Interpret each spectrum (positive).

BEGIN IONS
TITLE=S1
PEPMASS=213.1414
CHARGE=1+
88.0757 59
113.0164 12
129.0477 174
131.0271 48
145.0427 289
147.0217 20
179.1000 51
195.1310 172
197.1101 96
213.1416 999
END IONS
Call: Precursor loses H2O to 195.1310. Elutes at 4.1 min.

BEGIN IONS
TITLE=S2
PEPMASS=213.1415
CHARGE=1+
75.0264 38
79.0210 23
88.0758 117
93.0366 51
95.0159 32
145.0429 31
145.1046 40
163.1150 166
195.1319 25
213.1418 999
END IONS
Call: Precursor loses H2O to 195.1319. Elutes at 8.5 min.

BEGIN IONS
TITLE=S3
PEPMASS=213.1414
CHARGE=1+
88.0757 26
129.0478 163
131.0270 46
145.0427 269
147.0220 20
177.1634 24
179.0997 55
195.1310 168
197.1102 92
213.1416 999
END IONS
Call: Precursor loses H2O to 195.1310. Elutes at 5.1 min.

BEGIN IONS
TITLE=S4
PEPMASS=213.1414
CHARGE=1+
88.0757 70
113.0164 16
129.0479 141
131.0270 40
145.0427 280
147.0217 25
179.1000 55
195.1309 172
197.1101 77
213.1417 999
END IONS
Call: Precursor loses H2O to 195.1309. Elutes at 5.2 min.

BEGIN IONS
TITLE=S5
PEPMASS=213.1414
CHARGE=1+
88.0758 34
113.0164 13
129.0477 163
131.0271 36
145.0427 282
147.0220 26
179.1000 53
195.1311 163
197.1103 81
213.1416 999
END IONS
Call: Precursor loses H2O to 195.1311. Elutes at 4.4 min.

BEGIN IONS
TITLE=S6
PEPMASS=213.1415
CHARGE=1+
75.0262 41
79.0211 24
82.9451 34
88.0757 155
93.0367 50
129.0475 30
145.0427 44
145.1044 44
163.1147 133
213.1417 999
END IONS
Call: No annotation. Elutes at 8.3 min.

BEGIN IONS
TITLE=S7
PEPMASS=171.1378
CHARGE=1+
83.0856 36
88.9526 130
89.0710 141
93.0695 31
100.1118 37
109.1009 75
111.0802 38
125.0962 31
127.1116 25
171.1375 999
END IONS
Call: Likely formula C10H18O2 ([M+H]+, ion C10H19O2+). Elutes at 6.8 min.

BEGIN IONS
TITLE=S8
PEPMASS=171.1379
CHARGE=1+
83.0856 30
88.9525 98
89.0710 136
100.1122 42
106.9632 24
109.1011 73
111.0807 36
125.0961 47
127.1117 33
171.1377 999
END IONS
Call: Likely formula C10H18O2 ([M+H]+, ion C10H19O2+). Elutes at 7.0 min.

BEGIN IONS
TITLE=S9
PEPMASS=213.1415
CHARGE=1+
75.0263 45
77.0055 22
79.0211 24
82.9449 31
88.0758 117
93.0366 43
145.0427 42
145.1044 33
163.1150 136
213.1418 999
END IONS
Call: No annotation. Elutes at 8.7 min.

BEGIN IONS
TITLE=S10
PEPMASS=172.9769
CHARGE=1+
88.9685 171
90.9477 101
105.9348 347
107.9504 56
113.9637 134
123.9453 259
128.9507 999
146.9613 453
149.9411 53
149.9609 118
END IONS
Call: Reads as inorganic or metal-containing ion. (p = 0.80). Elutes at 0.9 min.

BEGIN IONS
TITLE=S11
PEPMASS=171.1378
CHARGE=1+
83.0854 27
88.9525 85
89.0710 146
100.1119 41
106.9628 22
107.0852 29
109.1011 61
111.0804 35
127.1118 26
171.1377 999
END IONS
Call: Likely formula C10H18O2 ([M+H]+, ion C10H19O2+). Elutes at 7.1 min.

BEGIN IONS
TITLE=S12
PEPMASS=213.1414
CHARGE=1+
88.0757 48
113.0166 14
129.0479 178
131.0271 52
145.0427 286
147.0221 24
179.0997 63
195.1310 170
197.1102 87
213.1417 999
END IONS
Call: Precursor loses H2O to 195.1310. Elutes at 4.2 min.

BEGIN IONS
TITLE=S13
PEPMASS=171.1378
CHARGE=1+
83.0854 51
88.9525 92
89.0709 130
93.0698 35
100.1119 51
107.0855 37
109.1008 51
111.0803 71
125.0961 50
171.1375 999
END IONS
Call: Likely formula C10H18O2 ([M+H]+, ion C10H19O2+). Elutes at 6.9 min.

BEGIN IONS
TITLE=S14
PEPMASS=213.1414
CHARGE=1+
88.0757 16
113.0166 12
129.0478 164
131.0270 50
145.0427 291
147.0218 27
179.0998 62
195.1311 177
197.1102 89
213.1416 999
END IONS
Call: Precursor loses H2O to 195.1311. Elutes at 4.9 min.

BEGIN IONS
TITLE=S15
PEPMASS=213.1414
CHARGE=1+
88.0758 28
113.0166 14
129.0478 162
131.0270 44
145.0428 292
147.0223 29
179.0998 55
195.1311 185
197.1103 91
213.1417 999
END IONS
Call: Precursor loses H2O to 195.1311. Elutes at 4.6 min.

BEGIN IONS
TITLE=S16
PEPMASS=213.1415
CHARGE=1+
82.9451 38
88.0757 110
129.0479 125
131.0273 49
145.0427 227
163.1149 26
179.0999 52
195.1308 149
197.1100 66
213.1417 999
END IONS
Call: Precursor loses H2O to 195.1308. Elutes at 5.4 min.

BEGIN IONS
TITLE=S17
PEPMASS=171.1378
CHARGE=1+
83.0856 41 C6H11+ (loss of C4H8O2)
88.9526 71
89.0711 130
93.0697 31 C7H9+ (loss of C3H10O2)
100.1120 51
109.1013 90 C8H13+ (loss of C2H6O2)
111.0801 53 C7H11O+ (loss of C3H8O)
125.0961 36 C8H13O+ (loss of C2H6O)
127.1114 25 C8H15O+ (loss of C2H4O)
171.1376 999 precursor
END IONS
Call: Likely formula C10H18O2 ([M+H]+, ion C10H19O2+). (p = 0.95). Elutes at 7.1 min.
Chance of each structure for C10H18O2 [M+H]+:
  Allyl heptanoate, C=CCOC(=O)CCCCCC, p=0.11
  2-Hexenyl butyrate, CCCC=CCOC(=O)CCC, p=0.06
  ethenyl octanoate, C=COC(=O)CCCCCCC, p=0.05
  2-Octenyl acetate, CCCCCC=CCOC(C)=O, p=0.03
  other, p=0.75

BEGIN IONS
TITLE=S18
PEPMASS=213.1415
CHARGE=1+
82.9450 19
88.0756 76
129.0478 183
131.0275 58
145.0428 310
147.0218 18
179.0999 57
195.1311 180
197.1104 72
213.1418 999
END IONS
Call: Precursor loses H2O to 195.1311. Elutes at 3.9 min.

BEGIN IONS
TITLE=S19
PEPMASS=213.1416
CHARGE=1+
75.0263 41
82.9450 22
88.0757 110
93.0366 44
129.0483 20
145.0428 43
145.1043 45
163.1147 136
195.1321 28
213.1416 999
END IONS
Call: Precursor loses H2O to 195.1321. Elutes at 8.8 min.

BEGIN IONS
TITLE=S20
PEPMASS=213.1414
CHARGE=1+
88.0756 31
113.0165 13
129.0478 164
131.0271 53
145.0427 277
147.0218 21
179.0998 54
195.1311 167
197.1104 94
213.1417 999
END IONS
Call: Precursor loses H2O to 195.1311. Elutes at 4.5 min.

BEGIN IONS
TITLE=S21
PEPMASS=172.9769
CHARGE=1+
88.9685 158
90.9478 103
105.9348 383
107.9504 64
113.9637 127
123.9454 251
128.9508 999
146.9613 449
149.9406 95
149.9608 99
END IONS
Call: Reads as inorganic or metal-containing ion. (p = 0.80). Elutes at 0.8 min.

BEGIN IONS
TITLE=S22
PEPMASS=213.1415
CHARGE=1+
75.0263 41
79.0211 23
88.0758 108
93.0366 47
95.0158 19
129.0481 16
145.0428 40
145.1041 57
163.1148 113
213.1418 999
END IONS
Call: No confident match or formula. Elutes at 8.8 min.

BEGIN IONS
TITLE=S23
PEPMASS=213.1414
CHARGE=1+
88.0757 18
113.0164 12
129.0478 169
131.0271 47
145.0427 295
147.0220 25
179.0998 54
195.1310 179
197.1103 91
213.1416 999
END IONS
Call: Precursor loses H2O to 195.1310. Elutes at 4.8 min.

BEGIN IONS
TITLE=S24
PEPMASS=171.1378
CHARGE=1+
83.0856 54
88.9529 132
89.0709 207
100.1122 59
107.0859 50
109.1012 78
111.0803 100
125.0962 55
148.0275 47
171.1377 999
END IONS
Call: Likely formula C10H18O2 ([M+H]+, ion C10H19O2+). Elutes at 6.6 min.

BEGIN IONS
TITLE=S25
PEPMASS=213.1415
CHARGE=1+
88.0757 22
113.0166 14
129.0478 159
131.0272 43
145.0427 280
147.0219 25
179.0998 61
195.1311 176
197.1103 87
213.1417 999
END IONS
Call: Precursor loses H2O to 195.1311. Elutes at 4.6 min.

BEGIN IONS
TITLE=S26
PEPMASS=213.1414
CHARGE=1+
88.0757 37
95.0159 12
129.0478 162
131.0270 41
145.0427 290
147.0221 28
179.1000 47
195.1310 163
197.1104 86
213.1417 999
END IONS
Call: Precursor loses H2O to 195.1310. Elutes at 5.3 min.

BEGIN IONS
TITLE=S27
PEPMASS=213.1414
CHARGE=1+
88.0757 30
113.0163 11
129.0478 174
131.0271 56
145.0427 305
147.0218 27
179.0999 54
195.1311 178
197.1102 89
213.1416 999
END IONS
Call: Precursor loses H2O to 195.1311. Elutes at 4.3 min.

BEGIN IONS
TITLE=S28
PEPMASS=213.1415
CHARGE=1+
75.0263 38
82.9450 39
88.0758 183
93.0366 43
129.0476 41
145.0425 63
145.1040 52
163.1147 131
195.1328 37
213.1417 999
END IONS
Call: No confident match or formula. Elutes at 8.1 min.

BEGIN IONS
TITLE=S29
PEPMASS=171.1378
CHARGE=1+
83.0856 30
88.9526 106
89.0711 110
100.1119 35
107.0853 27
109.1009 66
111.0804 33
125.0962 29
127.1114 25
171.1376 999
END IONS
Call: Likely formula C10H18O2 ([M+H]+, ion C10H19O2+). Elutes at 7.2 min.

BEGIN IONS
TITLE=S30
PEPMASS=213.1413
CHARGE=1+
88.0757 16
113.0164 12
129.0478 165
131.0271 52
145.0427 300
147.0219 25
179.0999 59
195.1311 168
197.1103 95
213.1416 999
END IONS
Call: Precursor loses H2O to 195.1311. Elutes at 4.7 min.

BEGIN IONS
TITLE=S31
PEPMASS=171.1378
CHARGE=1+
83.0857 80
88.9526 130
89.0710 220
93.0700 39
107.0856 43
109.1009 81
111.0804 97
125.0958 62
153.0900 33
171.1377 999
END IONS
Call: Likely formula C10H18O2 ([M+H]+, ion C10H19O2+). Elutes at 6.4 min.

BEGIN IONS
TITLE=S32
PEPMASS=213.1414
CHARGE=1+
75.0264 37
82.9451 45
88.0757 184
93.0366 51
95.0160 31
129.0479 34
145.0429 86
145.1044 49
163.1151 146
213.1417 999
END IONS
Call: No confident match or formula. Elutes at 8.1 min.

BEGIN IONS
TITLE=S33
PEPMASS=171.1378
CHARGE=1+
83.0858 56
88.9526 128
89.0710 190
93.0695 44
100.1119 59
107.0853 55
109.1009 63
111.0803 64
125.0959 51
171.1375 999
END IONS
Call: Likely formula C10H18O2 ([M+H]+, ion C10H19O2+). Elutes at 6.5 min.

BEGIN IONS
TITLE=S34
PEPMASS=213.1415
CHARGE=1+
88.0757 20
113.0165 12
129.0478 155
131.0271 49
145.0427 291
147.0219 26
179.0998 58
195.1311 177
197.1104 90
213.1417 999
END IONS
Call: Precursor loses H2O to 195.1311. Elutes at 5.3 min.

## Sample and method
Acquired on: Q Exactive
Run type: blank
Method: Q Exactive
Project: 220420 CCEP2107JA EnvMetabOrbi
MassIVE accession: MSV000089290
